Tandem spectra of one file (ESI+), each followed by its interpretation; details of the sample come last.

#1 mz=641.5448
MAJOR (> 20 %): m/z 70.0654 [C4H8N+]	115.0867 [C5H11N2O+]	116.0708 [C5H10NO2+]	641.5449 [precursor]
MINOR (≤ 20 %): m/z 116.0894	133.0968 [C5H13N2O2+]	159.0768 [C6H11N2O3+]	237.2200	333.2911	351.3024 [C21H39N2O2+]	352.2849 [C21H38NO3+]	353.2889	369.3110	639.5304
Call: Likely formula C37H72N2O6 ([M+H]+, ion C37H73N2O6+). Class: Carboxylic acids and derivatives. Confidence 0.83. Elutes at 1268 s.

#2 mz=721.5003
MAJOR (> 20 %): m/z 95.0859 [C7H11+]	549.4863	550.4909
MINOR (≤ 20 %): m/z 81.0705 [C6H9+]	83.0861 [C6H11+]	85.1021 [C6H13+]	97.1018 [C7H13+]	109.1011 [C8H13+]	121.1014 [C9H13+]	123.1169 [C9H15+]	135.1168 [C10H15+]	175.1082	311.2568	313.2742 [C19H37O3+]
Call: Ion formula C38H74O10P+; adduct and structure open. Class: Glycerophospholipids. Confidence 0.97. Elutes at 1214 s.

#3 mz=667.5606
MAJOR (> 20 %): m/z 70.0656 [C4H8N+]	115.0868 [C5H11N2O+]	116.0706 [C5H10NO2+]	667.5611 [precursor]
MINOR (≤ 20 %): m/z 116.0899	133.0974 [C5H13N2O2+]	159.0771 [C6H11N2O3+]	237.2213	333.2907 [C21H37N2O+]	351.3013 [C21H39N2O2+]	352.2854 [C21H38NO3+]	353.2890	369.3123 [C21H41N2O3+]	665.5426
Call: Likely formula C39H74N2O6 ([M+H]+, ion C39H75N2O6+). Class: Carboxylic acids and derivatives. Confidence 0.88. Elutes at 1266 s.
Structure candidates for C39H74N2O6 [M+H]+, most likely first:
  CCCCCCC=CCCCCCCCC(O)CC(=O)OC(CCCCCCCCCCCCC)CC(=O)NC(CCCN)C(=O)O (in silico) 11%
  not listed 89%

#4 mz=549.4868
MAJOR (> 20 %): m/z 95.0857 [C7H11+]	549.4863 [precursor]
MINOR (≤ 20 %): m/z 67.0543 [C5H7+]	79.0544 [C6H7+]	81.0710 [C6H9+]	83.0856 [C6H11+]	85.1013 [C6H13+]	97.1014 [C7H13+]	109.1010 [C8H13+]	121.1017 [C9H13+]
Call: Likely formula C35H66O5 ([M+H-H2O]+, ion C35H65O4+). Class: Glycerolipids. Confidence 0.89. Elutes at 1210 s.

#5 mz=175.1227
MAJOR (> 20 %): m/z 146.0840 [C9H10N2+•]	175.1231 [precursor]
MINOR (≤ 20 %): m/z 131.0616 [C8H7N2+ loss of C3H8]	134.0963 [C9H12N+ loss of C2H3N]	145.0759 [C9H9N2+ loss of C2H6]	147.0876	160.1007
Call: Likely formula C11H14N2 ([M+H]+, ion C11H15N2+). Confidence 0.89. Elutes at 1251 s.
Structure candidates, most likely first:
  6-methyl-2-propyl-1H-benzimidazole, CCCc1nc2ccc(C)cc2[nH]1 as [M+H]+ 18%
  1-ethyl-2,3-dimethylbenzimidazol-3-ium, CCn1c(C)[n+](C)c2ccccc21 as [M]+ 3%
  not listed 79%

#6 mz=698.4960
MAJOR (> 20 %): m/z 119.0855 [C9H11+]	681.4708
MINOR (≤ 20 %): m/z 91.0544	111.0444	120.0891	129.0544	133.0646	135.0800	682.4750	683.4776
Call: Likely formula C42H64O7 ([M+NH4]+, ion C42H68NO7+). Confidence 0.72. Elutes at 1201 s.
Structure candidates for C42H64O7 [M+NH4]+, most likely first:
  CCCCCCCCCCCCCCCCCC(=O)OCC(O)C1OC(c2ccc(C)c(C)c2)OC2COC(c3ccc(C)c(C)c3)OC21 33%
  not listed 67%

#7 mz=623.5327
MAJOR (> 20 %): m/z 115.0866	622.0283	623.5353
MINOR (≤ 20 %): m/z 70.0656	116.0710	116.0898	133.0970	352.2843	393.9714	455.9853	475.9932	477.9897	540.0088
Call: Fragments with one fitting formula: 116.0710 C5H10NO2+, 115.0866 C5H11N2O+, 70.0656 C4H8N+. Often a marker: 70.0656 (proline immonium); isomers are possible. Elutes at 1256 s.

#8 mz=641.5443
MAJOR (> 20 %): m/z 70.0653 [C4H8N+]	115.0867 [C5H11N2O+]	116.0708 [C5H10NO2+]	639.5296	641.5443 [precursor]
MINOR (≤ 20 %): m/z 116.0890	133.0975 [C5H13N2O2+]	159.0768 [C6H11N2O3+]	237.2202	333.2902	351.2997	352.2840 [C21H38NO3+]	353.2867	369.3116
Call: Likely formula C37H72N2O6 ([M+H]+, ion C37H73N2O6+). Class: Carboxylic acids and derivatives. Confidence 0.82. Elutes at 1260 s.

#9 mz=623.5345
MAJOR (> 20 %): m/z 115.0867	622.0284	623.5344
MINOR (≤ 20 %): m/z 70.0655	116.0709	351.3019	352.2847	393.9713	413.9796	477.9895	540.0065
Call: Likely formula C37H70N2O5 ([M+H]+, ion C37H71N2O5+). Elutes at 1254 s.

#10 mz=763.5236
MAJOR (> 20 %): m/z 119.0856 [C9H11+]	681.4708
MINOR (≤ 20 %): m/z 91.0563	111.0446	120.0891	129.0558	133.0653	135.0811 [C9H11O+]	195.0046	198.9730	682.4755
Call: Best ion formula, uncertain: C42H77NaO8P+. Another ion of the same compound would help confirm this. Confidence 0.65. Elutes at 1204 s.

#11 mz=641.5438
MAJOR (> 20 %): m/z 70.0656 [C4H8N+]	115.0867 [C5H11N2O+]	116.0706 [C5H10NO2+]	639.5285	641.5434 [precursor]
MINOR (≤ 20 %): m/z 113.0707	116.0893	133.0971 [C5H13N2O2+]	159.0760	237.2214	333.2908	351.2998	352.2855 [C21H38NO3+]	369.3110
Call: Likely formula C37H72N2O6 ([M+H]+, ion C37H73N2O6+). Class: Carboxylic acids and derivatives. Confidence 0.83. Elutes at 1262 s.

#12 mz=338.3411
MAJOR (> 20 %): m/z 83.0861 [C6H11+]	338.3415 [precursor]
MINOR (≤ 20 %): m/z 69.0699 [C5H9+]	81.0715	93.0706 [C7H9+]	95.0856 [C7H11+]	97.0651 [C6H9O+]	97.1018 [C7H13+]	100.0755 [C5H10NO+]	109.1020 [C8H13+]	114.0915 [C6H12NO+]	135.1188	303.3045 [C22H39+ loss of H2O + NH3]	321.3156 [C22H41O+ loss of NH3]
Call: Likely formula C22H43NO ([M+H]+, ion C22H44NO+). Confidence 0.93. Elutes at 1183 s.

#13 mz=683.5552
MAJOR (> 20 %): m/z 70.0656 [C4H8N+]	115.0870 [C5H11N2O+]	116.0709 [C5H10NO2+]	683.5558 [precursor]
MINOR (≤ 20 %): m/z 95.0862 [C7H11+]	113.0710 [C5H9N2O+]	133.0981 [C5H13N2O2+]	141.0667 [C6H9N2O2+]	159.0767 [C6H11N2O3+]	235.2062 [C16H27O+]	349.2867 [C21H37N2O2+]	350.2708 [C21H36NO3+]	368.2804 [C21H38NO4+]	385.3083 [C21H41N2O4+]
Call: Likely formula C39H74N2O7 ([M+H]+, ion C39H75N2O7+). Class: Carboxylic acids and derivatives. Confidence 0.90. Elutes at 1266 s.

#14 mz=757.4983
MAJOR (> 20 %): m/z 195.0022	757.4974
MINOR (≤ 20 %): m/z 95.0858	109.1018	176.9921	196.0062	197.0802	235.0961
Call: Best ion formula, uncertain: C39H75NaO10P+. A better scan would help confirm this. Elutes at 1261 s.

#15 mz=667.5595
MAJOR (> 20 %): m/z 70.0653 [C4H8N+]	115.0866 [C5H11N2O+]	116.0709 [C5H10NO2+]	667.5605 [precursor]
MINOR (≤ 20 %): m/z 116.0890	133.0980 [C5H13N2O2+]	141.0668	159.0760 [C6H11N2O3+]	237.2220	333.2898	351.2994	352.2864 [C21H38NO3+]	369.3118	665.5463
Call: Likely formula C39H74N2O6 ([M+H]+, ion C39H75N2O6+). Class: Carboxylic acids and derivatives. Confidence 0.88. Elutes at 1258 s.
Structure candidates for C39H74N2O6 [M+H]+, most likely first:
  CCCCCCC=CCCCCCCCC(O)CC(=O)OC(CCCCCCCCCCCCC)CC(=O)NC(CCCN)C(=O)O (in silico) 11%
  not listed 89%

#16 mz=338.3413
MAJOR (> 20 %): m/z 338.3416 [precursor]
MINOR (≤ 20 %): m/z 69.0703 [C5H9+]	81.0705 [C6H9+]	83.0862 [C6H11+]	93.0703 [C7H9+]	95.0855 [C7H11+]	97.0651 [C6H9O+]	97.1020 [C7H13+]	100.0758 [C5H10NO+]	107.0862 [C8H11+]	121.1017 [C9H13+]	135.1167 [C10H15+]	303.3058 [C22H39+ loss of H2O + NH3]	321.3161 [C22H41O+ loss of NH3]
Call: Likely formula C22H43NO ([M+H]+, ion C22H44NO+). Confidence 0.94. Elutes at 1181 s.

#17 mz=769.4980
MAJOR (> 20 %): m/z 195.0029 [C3H9NaO6P+]	769.4984 [precursor]
MINOR (≤ 20 %): m/z 95.0859 [C7H11+]	196.0060
Call: Likely formula C40H75O10P ([M+Na]+, ion C40H75NaO10P+). Class: Glycerophospholipids. Confidence 0.87. Elutes at 1247 s.

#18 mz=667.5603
MAJOR (> 20 %): m/z 70.0655 [C4H8N+]	115.0866 [C5H11N2O+]	116.0712 [C5H10NO2+]	667.5609 [precursor]
MINOR (≤ 20 %): m/z 133.0968 [C5H13N2O2+]	159.0776 [C6H11N2O3+]	351.3018 [C21H39N2O2+]	352.2853 [C21H38NO3+]	369.3131 [C21H41N2O3+]	665.5463
Call: Likely formula C39H74N2O6 ([M+H]+, ion C39H75N2O6+). Class: Carboxylic acids and derivatives. Confidence 0.86. Elutes at 1256 s.
Structure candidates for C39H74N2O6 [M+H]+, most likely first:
  CCCCCCC=CCCCCCCCC(O)CC(=O)OC(CCCCCCCCCCCCC)CC(=O)NC(CCCN)C(=O)O (in silico) 11%
  not listed 89%

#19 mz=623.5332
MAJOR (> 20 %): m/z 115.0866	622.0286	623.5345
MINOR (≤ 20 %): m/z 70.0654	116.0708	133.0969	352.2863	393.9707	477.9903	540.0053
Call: Likely formula C37H70N2O5 ([M+H]+, ion C37H71N2O5+). Elutes at 1253 s.

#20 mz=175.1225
MAJOR (> 20 %): m/z 146.0839 [C9H10N2+•]	175.1228 [precursor]
MINOR (≤ 20 %): m/z 131.0609	134.0974 [C9H12N+ loss of C2H3N]	145.0766 [C9H9N2+ loss of C2H6]	147.0884	149.1188	160.1007
Call: Likely formula C11H14N2 ([M+H]+, ion C11H15N2+). Confidence 0.89. Elutes at 1252 s.
Structure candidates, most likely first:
  6-methyl-2-propyl-1H-benzimidazole, CCCc1nc2ccc(C)cc2[nH]1 as [M+H]+ 18%
  1-ethyl-2,3-dimethylbenzimidazol-3-ium, CCn1c(C)[n+](C)c2ccccc21 as [M]+ 3%
  not listed 79%

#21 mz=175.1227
MAJOR (> 20 %): m/z 146.0839 [C9H10N2+•]	175.1228 [precursor]
MINOR (≤ 20 %): m/z 104.0496	134.0960 [C9H12N+ loss of C2H3N]	145.0765 [C9H9N2+ loss of C2H6]	147.0886	160.0990
Call: Likely formula C11H14N2 ([M+H]+, ion C11H15N2+). Confidence 0.89. Elutes at 1267 s.
Structure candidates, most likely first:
  6-methyl-2-propyl-1H-benzimidazole, CCCc1nc2ccc(C)cc2[nH]1 as [M+H]+ 18%
  1-ethyl-2,3-dimethylbenzimidazol-3-ium, CCn1c(C)[n+](C)c2ccccc21 as [M]+ 3%
  not listed 79%

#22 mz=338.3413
MAJOR (> 20 %): m/z 338.3421 [precursor]
MINOR (≤ 20 %): m/z 81.0704 [C6H9+]	83.0865 [C6H11+]	93.0705 [C7H9+]	95.0865 [C7H11+]	97.1019 [C7H13+]	100.0765 [C5H10NO+]	107.0861 [C8H11+]	114.0917 [C6H12NO+]	121.1021 [C9H13+]	128.1081 [C7H14NO+]	135.1157	303.3049 [C22H39+ loss of H2O + NH3]	321.3149 [C22H41O+ loss of NH3]
Call: Likely formula C22H43NO ([M+H]+, ion C22H44NO+). Class: Fatty Acyls. Confidence 0.94. Elutes at 1180 s.

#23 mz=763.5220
MAJOR (> 20 %): m/z 119.0858 [C9H11+]	681.4714
MINOR (≤ 20 %): m/z 120.0886	129.0551	135.0810 [C9H11O+]	195.0027	198.9743	682.4766	761.4902
Call: Best ion formula, uncertain: C42H77NaO8P+. Another ion of the same compound would help confirm this. Confidence 0.61. Elutes at 1201 s.

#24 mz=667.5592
MAJOR (> 20 %): m/z 115.0868 [C5H11N2O+]	116.0705 [C5H10NO2+]	667.5607 [precursor]
MINOR (≤ 20 %): m/z 70.0654 [C4H8N+]	133.0972 [C5H13N2O2+]	141.0659	159.0766 [C6H11N2O3+]	237.2209	333.2930	351.3001	352.2857 [C21H38NO3+]	369.3109	665.5451
Call: Likely formula C39H74N2O6 ([M+H]+, ion C39H75N2O6+). Class: Carboxylic acids and derivatives. Confidence 0.87. Elutes at 1257 s.
Structure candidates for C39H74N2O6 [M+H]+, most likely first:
  CCCCCCC=CCCCCCCCC(O)CC(=O)OC(CCCCCCCCCCCCC)CC(=O)NC(CCCN)C(=O)O (in silico) 11%
  not listed 89%

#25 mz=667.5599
MAJOR (> 20 %): m/z 70.0656 [C4H8N+]	115.0867 [C5H11N2O+]	116.0707 [C5H10NO2+]	667.5614 [precursor]
MINOR (≤ 20 %): m/z 116.0886	133.0973 [C5H13N2O2+]	141.0660	159.0762 [C6H11N2O3+]	237.2211	333.2908	351.3000 [C21H39N2O2+]	352.2852 [C21H38NO3+]	353.2878	369.3120
Call: Likely formula C39H74N2O6 ([M+H]+, ion C39H75N2O6+). Class: Carboxylic acids and derivatives. Confidence 0.88. Elutes at 1267 s.
Structure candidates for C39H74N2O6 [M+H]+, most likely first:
  CCCCCCC=CCCCCCCCC(O)CC(=O)OC(CCCCCCCCCCCCC)CC(=O)NC(CCCN)C(=O)O (in silico) 11%
  not listed 89%

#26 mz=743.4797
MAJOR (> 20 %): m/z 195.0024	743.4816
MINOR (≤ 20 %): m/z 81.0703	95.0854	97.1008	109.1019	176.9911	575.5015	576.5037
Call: Ion formula C38H73NaO10P+; adduct and structure open. Elutes at 1243 s.

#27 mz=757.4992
MAJOR (> 20 %): m/z 195.0027 [C3H9NaO6P+]	757.4993 [precursor]
MINOR (≤ 20 %): m/z 95.0855 [C7H11+]	109.1006	176.9918	197.0805 [C10H13O4+]	235.0962 [C13H15O4+]	239.2351
Call: Likely formula C39H75O10P ([M+Na]+, ion C39H75NaO10P+). Class: Glycerophospholipids. A better scan would help confirm this. Confidence 0.91. Elutes at 1259 s.

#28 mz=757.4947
MAJOR (> 20 %): m/z 195.0030 [C3H9NaO6P+]	235.0967 [C13H15O4+]	757.4965 [precursor]
MINOR (≤ 20 %): m/z 81.0698 [C6H9+]	176.9943	197.0809 [C10H13O4+]
Call: Best ion formula, uncertain: C39H75NaO10P+. A better scan would help confirm this. Confidence 0.73. Elutes at 1247 s.

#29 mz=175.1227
MAJOR (> 20 %): m/z 146.0841 [C9H10N2+•]	175.1231 [precursor]
MINOR (≤ 20 %): m/z 104.0510	134.0957	145.0766 [C9H9N2+ loss of C2H6]	147.0881	149.1205	160.1008
Call: Likely formula C11H14N2 ([M+H]+, ion C11H15N2+). Confidence 0.89. Elutes at 1266 s.
Structure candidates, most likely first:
  6-methyl-2-propyl-1H-benzimidazole, CCCc1nc2ccc(C)cc2[nH]1 as [M+H]+ 18%
  1-ethyl-2,3-dimethylbenzimidazol-3-ium, CCn1c(C)[n+](C)c2ccccc21 as [M]+ 3%
  not listed 79%

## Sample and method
Species: Burkholderia cenocepacia
MS platform: impact II
Preparation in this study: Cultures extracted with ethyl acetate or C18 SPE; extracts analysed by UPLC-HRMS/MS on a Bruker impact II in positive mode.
Sample metadata: extract: ethyl acetate; medium: M9 minimal medium; strain: J2315; method: positive mode, impact II
Title: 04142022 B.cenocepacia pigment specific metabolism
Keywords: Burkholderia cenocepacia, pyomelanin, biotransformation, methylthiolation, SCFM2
